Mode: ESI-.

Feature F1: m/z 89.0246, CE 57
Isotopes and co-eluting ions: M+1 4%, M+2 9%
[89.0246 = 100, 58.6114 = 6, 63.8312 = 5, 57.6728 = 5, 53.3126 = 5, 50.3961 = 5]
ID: Composition C3H5O3-; not identified further. A better scan would help confirm this. Observed at 4.5 min.

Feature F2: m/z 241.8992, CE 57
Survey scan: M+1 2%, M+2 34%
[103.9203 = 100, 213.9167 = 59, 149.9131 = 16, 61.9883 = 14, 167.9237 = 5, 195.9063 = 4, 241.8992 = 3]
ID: Reads as inorganic or metal-containing ion. (p = 0.80). Observed at 4.5 min.

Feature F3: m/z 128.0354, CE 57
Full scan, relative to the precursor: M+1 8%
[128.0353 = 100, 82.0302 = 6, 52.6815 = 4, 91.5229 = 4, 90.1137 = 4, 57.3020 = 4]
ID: Composition C5H6NO3-; not identified further. Observed at 4.5 min.

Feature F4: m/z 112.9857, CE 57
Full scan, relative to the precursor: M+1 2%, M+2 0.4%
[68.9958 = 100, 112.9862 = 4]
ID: [M-H]- of C2HF3O2, probably Trifluoroacetic acid, O=C(O)C(F)(F)F. A better scan would help confirm this. (p = 0.76). Observed at 4.5 min.
Candidates for C2HF3O2 [M-H]-, with the chance of each: Trifluoroacetic acid, O=C(O)C(F)(F)F 0.76; not listed 0.24
Peak assignments: 68.9958 = CF3- loss of CO2; 112.9862 = C2F3O2- precursor

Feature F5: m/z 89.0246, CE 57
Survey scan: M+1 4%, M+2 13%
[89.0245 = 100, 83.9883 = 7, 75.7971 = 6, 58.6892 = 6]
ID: Composition C3H5O3-; not identified further. A better scan would help confirm this. Observed at 4.6 min.

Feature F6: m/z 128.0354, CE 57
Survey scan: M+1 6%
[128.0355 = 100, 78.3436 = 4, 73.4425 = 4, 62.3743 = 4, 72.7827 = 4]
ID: Ion formula probably C5H6NO3-. A better scan would help confirm this. Observed at 4.6 min.

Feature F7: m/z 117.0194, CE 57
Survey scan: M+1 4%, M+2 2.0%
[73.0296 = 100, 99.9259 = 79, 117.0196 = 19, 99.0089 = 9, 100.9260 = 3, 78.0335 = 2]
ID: [M-H]- of C4H6O4, probably Succinic acid, O=C(O)CCC(=O)O. (p = 0.75). Observed at 4.6 min.
Candidates for C4H6O4 [M-H]-, with the chance of each: Succinic acid, O=C(O)CCC(=O)O 0.75; not listed 0.25
Peak assignments: 73.0296 = C3H5O2- loss of CO2; 99.0089 = C4H3O3- loss of H2O; 117.0196 = C4H5O4- precursor

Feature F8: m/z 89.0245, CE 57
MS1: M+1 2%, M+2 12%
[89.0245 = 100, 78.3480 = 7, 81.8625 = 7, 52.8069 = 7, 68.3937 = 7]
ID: Composition C3H5O3-; not identified further. A better scan would help confirm this. Observed at 4.6 min.

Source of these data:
Organism listed for the study: Eggerthella lenta
MS platform: Thermo Q Exactive HF hybrid Orbitrap
This injection: strain: 2243; arg group: HR; sample: HR_2243_TP3i_2; time point: TP3; time: 44; chromatography: HILIC; ACQUITY UPLC BEH Amide (150 x 2.1mm,1.7um)
Study: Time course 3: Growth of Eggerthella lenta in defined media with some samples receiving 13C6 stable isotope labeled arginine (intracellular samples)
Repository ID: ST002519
